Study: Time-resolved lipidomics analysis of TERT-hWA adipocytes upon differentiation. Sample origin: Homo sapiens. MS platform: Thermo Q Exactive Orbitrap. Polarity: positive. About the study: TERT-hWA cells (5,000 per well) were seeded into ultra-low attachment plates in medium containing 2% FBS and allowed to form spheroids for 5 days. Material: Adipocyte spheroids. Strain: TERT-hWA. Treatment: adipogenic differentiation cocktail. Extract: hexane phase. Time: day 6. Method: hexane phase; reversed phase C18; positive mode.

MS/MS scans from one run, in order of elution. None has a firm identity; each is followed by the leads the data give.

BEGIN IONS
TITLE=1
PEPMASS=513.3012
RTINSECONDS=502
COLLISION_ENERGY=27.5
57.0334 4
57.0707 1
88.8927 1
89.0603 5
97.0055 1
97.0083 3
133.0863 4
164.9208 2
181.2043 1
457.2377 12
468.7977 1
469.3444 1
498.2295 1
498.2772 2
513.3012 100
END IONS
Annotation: Fragments with one fitting formula: 133.0863 C6H13O3+, 89.0603 C4H9O2+, 57.0334 C3H5O+. Commonly read as 133.0863 (polyethylene glycol unit), 89.0603 (polyethylene glycol unit), though other structures fit. No formula scored well. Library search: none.

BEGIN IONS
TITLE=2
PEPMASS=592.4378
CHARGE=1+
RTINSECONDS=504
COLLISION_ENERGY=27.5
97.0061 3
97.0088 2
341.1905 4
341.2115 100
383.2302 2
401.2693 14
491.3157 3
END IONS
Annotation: No formula scored well. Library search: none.

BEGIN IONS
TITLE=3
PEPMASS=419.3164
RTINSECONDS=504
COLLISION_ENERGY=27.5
57.0708 39 C4H9+
71.0864 100 C5H11+
85.1019 49 C6H13+
97.0080 14
106.8966 6
147.9987 8
149.0238 46 C8H5O3+
164.9210 20
191.0706 11 C11H11O3+
208.7838 6
209.0818 6 C11H13O4+
222.8800 7
224.8765 7
239.1926 6
251.0482 8
307.1100 7
327.1715 7
358.3615 7
END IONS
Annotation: Best ion formula, uncertain: C26H43O4+. This ion alone may not settle the call.

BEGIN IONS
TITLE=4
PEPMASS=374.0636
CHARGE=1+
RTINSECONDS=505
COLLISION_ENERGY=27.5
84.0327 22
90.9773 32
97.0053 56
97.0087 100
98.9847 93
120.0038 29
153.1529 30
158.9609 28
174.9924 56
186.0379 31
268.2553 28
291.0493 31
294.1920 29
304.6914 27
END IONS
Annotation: Likely inorganic or metal-containing ion. A better scan would help confirm this.

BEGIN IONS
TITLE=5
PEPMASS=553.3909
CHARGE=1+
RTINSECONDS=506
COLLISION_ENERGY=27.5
97.0072 4
263.1994 4
313.1813 100 C15H30NaO3S+
553.3917 17 precursor
END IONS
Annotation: [M+Na]+ of C30H58O5S; probably CCCCCCCCCCCCOC(=O)CCSCCC(=O)OCCCCCCC(O)CCCCC or a near isomer. Class: Carboxylic acids and derivatives. This ion alone may not settle the call.

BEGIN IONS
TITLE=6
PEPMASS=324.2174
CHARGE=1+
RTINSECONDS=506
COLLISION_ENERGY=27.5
57.0708 32 C4H9+
59.0501 11 C3H7O+
66.0566 30
66.0585 75
80.9485 18
87.0447 12 C4H7O2+
88.0070 9
89.0603 10
97.0083 26
101.0604 35 C5H9O2+
108.0848 10
115.0759 26 C6H11O2+
149.0236 100 C8H5O3+ (C10H25NO lost)
167.0342 13 C8H7O4+ (C10H23N lost)
191.0708 10
205.0861 12
209.0813 29 C11H13O4+ (C7H17N lost)
259.7228 9
END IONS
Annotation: Best ion formula, uncertain: C18H30NO4+. Class: Benzene and substituted derivatives.
Ranked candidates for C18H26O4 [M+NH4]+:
4-O-heptyl 1-O-propyl benzene-1,4-dicarboxylate, CCCCCCCOC(=O)c1ccc(C(=O)OCCC)cc1: 7%
CCCOC(=O)c1ccccc1C(=O)OC(C(C)C)C(C)C: 4%
none of these: 89%

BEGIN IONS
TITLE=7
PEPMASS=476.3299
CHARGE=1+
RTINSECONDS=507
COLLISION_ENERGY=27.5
57.0708 9 C4H9+
66.0566 24
66.0586 16
71.0863 7 C5H11+
85.1019 11 C6H13+
90.9772 8
97.0077 13
128.9538 5
133.0863 7
164.9213 4
222.8796 8
291.1158 22 C16H20O3P+ (C12H27N lost)
347.1776 100 C20H28O3P+ (C8H19N lost)
394.1799 4
400.4777 4
403.2410 33 C24H36O3P+ (C4H11N lost)
407.2355 26
463.2988 13
END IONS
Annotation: [M+NH4]+ of C28H43O3P; best candidate, uncertain: bis(2,4-ditert-butylphenyl) hydrogen phosphite, CC(C)(C)c1ccc(OP(O)Oc2ccc(C(C)(C)C)cc2C(C)(C)C)c(C(C)(C)C)c1. Class: Benzene and substituted derivatives.
Ranked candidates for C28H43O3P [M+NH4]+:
bis(2,4-ditert-butylphenyl) hydrogen phosphite, CC(C)(C)c1ccc(OP(O)Oc2ccc(C(C)(C)C)cc2C(C)(C)C)c(C(C)(C)C)c1: 53%
none of these: 47%

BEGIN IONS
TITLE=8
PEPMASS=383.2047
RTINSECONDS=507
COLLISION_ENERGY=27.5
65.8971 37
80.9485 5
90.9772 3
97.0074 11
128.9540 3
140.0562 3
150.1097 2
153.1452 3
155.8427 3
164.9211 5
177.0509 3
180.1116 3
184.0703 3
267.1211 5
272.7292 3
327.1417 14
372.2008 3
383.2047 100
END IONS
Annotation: Ion formula C18H32NaO7+; adduct and structure open. A better scan would help confirm this.

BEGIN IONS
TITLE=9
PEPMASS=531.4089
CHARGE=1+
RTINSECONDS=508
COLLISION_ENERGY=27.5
57.0708 33 C4H9+
69.0706 9 C5H9+
71.0864 34 C5H11+
73.0292 21 C3H5O2+
77.0063 3
83.0863 5 C6H11+
85.1019 28 C6H13+
97.0068 8
97.0096 3
97.1018 14 C7H13+
105.0011 100 C3H5O2S+
111.1173 8 C8H15+
115.0758 5 C6H11O2+
123.0114 8 C3H7O3S+
129.0374 8 C6H9OS+
147.0477 26 C6H11O2S+
165.0585 13 C6H13O3S+
345.2105 4
END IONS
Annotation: [M+H]+ of C30H58O5S; probably CCCCCCCCCCCCOC(=O)CCSCCC(=O)OCCCCCCC(O)CCCCC or a near isomer. Class: Carboxylic acids and derivatives.
Ranked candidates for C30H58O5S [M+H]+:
Didodecyl 3,3'-sulphinylbispropionate, CCCCCCCCCCCCOC(=O)CC[S+]([O-])CCC(=O)OCCCCCCCCCCCC: 30%
CCCCCCCCCCCCOC(=O)CCSCCC(=O)OCCCCCCC(O)CCCCC: 5%
CCCCCCCCCCCCOC(=O)CCSCC(O)C(=O)OCCCCCCCCCCCC: 4%
CC(C)CCCCCCCCCOC(=O)CC[S+]([O-])CCC(=O)OCCCCCCCCCC(C)C (in silico): 3%
CCCCCCCCCCCCOC(=O)CCSCCC(=O)OCCCCCCCCCCCCO (in silico): 3%
none of these: 55%

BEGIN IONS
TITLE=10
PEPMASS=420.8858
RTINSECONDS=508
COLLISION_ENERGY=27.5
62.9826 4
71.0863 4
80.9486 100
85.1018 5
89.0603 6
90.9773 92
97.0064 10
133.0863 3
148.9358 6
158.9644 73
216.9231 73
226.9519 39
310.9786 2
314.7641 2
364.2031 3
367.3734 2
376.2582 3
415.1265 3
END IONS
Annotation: Likely inorganic or metal-containing ion.

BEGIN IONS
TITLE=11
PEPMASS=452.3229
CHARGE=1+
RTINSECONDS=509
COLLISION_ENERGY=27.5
57.0707 9 C4H9+
89.0604 83 C4H9O2+
97.0067 18
101.0967 9 C6H13O+
107.0709 10 C4H11O3+
133.0862 46 C6H13O3+
145.1226 66 C8H17O2+
149.1175 13 C7H17O3+
155.0705 63 C8H11O3+
157.0864 13 C8H13O3+
163.1331 100 C8H19O3+
173.0814 15 C8H13O4+
177.1128 10 C8H17O4+
217.1075 25 C10H17O5+
239.1492 23 C10H23O6+
255.1599 14
261.1342 12
317.1966 34
END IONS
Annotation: [M+NH4]+ of C22H42O8, probably Bis[2-(2-butoxyethoxy)ethyl] hexandioate, CCCCOCCOCCOC(=O)CCCCC(=O)OCCOCCOCCCC.
Ranked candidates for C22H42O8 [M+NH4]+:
Bis[2-(2-butoxyethoxy)ethyl] hexandioate, CCCCOCCOCCOC(=O)CCCCC(=O)OCCOCCOCCCC: 72%
none of these: 28%

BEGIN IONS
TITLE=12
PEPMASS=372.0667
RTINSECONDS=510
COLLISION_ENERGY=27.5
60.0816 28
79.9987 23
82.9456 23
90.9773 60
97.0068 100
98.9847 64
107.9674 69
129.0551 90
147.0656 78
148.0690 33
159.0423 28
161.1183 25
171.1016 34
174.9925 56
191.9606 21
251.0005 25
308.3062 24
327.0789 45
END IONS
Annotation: Fragments with one fitting formula: 161.1183 C8H17O3+, 147.0656 C6H11O4+, 129.0551 C6H9O3+. No formula scored well. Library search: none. The spectrum may be mixed.

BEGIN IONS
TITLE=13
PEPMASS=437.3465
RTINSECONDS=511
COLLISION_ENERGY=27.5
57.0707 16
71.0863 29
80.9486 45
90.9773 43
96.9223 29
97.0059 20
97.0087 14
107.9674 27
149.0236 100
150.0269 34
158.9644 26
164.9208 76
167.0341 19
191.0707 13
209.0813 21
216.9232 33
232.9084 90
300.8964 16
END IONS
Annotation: Ion formula C26H46NO4+; adduct and structure open. What was isolated is the M+1 isotope of that ion.

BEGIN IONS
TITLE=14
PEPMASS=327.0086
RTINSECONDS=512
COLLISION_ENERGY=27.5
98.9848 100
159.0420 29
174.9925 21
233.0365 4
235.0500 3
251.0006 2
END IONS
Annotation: Best ion formula, uncertain: C9H19Cl3O4P+.

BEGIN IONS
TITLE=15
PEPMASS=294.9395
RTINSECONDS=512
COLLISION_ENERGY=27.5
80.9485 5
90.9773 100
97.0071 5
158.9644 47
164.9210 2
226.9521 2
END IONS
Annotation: Likely inorganic or metal-containing ion.

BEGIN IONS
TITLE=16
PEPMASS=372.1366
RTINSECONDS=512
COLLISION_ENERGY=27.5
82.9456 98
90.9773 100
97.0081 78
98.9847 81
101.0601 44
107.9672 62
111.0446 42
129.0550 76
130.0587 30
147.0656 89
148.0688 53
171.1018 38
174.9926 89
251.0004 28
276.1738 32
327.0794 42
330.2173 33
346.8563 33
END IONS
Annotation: Mass differences fit C2H7N to 327.0794. Fragments with one fitting formula: 129.0550 C6H9O3+, 111.0446 C6H7O2+, 101.0601 C5H9O2+. No formula scored well. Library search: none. The spectrum may be mixed.

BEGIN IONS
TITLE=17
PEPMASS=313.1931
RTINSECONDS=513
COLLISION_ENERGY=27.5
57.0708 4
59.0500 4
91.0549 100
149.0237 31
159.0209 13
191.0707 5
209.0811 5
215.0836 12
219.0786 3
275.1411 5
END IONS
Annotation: Fragments with one fitting formula: 91.0549 C7H7+. Commonly read as 91.0549 (benzyl or tropylium), though other structures fit. Tentative formulas, best first: C17H30O3P+, score 0.37. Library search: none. The spectrum may be mixed.

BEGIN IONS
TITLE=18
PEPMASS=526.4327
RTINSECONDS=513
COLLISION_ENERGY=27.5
80.9486 12
86.0785 7
89.0604 88
97.0063 15
128.9539 40
133.0863 100
149.1177 10 C7H17O3+
177.1123 26
216.9229 14
264.9288 7
284.1502 7
327.2022 15 C14H31O8+ (C13H29N lost)
327.3781 7
337.8245 8
387.1446 7
414.2068 8
453.6617 7
498.6526 7
END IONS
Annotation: Likely formula C27H56O8 ([M+NH4]+, ion C27H60NO8+). Class: Organooxygen compounds.
Ranked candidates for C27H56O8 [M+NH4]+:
CCCCCCCCCCCCCOCCOCCOCCOCCOCCOCCOCCO: 27%
CC(C)CCCCCCCCCCOCCOCCOCCOCCOCCOCCOCCO: 7%
CCCCCCCCCCCC(C)OCCOCCOCCOCCOCCOCCOCCO (in silico): 4%
none of these: 62%

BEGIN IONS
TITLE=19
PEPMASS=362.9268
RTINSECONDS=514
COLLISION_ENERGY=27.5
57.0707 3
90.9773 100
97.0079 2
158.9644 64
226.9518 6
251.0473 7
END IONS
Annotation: Likely salt cluster ion: C5H5O10Na6+.

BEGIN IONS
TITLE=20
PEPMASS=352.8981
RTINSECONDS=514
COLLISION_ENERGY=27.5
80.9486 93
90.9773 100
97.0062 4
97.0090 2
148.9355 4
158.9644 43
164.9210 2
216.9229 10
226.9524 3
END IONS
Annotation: Likely inorganic or metal-containing ion.

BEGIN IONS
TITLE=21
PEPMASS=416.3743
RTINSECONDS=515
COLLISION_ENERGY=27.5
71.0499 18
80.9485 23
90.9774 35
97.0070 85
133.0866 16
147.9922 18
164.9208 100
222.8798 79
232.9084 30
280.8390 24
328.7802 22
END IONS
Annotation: Best ion formula, uncertain: C24H50NO4+. A better scan would help confirm this. Some main peaks are unassigned, so the spectrum may be mixed.

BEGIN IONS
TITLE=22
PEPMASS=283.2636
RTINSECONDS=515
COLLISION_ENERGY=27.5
57.0707 17 C4H9+
69.0707 23 C5H9+
80.9485 15
81.0706 39 C6H9+
83.0863 23 C6H11+
89.0604 24
95.0862 58 C7H11+ (C11H24O2 lost)
97.0086 17
97.1018 28 C7H13+ (C11H22O2 lost)
109.1017 43 C8H13+ (C10H22O2 lost)
114.9618 22
123.1173 20 C9H15+ (C9H20O2 lost)
133.0862 14
135.1172 17 C10H15+ (C8H20O2 lost)
149.1328 14 C11H17+ (C7H18O2 lost)
164.9210 47
171.0243 19
283.2638 100 precursor
END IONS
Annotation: Likely formula C18H34O2 ([M+H]+, ion C18H35O2+).

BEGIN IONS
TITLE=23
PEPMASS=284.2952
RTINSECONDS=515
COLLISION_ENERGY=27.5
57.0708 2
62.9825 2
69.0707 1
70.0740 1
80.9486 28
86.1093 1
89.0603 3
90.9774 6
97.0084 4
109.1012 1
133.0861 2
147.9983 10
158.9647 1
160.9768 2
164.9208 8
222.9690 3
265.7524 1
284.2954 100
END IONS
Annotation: No formula scored well. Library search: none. The spectrum may be mixed.

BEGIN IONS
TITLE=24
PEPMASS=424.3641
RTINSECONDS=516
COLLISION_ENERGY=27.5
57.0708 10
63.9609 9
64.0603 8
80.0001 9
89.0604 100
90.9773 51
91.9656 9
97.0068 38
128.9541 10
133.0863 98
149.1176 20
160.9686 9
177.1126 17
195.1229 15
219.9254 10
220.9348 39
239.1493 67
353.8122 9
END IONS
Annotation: Fragments with one fitting formula: 149.1176 C7H17O3+, 133.0863 C6H13O3+, 89.0604 C4H9O2+. Commonly read as 133.0863 (polyethylene glycol unit), 89.0604 (polyethylene glycol unit), though other structures fit. No formula scored well. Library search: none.

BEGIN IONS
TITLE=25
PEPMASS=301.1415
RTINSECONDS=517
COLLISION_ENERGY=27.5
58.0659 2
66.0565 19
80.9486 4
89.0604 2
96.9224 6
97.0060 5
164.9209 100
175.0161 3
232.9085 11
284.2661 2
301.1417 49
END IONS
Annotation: Ion formula C16H22NaO4+; adduct and structure open. This ion alone may not settle the call. Some main peaks are unassigned, so the spectrum may be mixed.
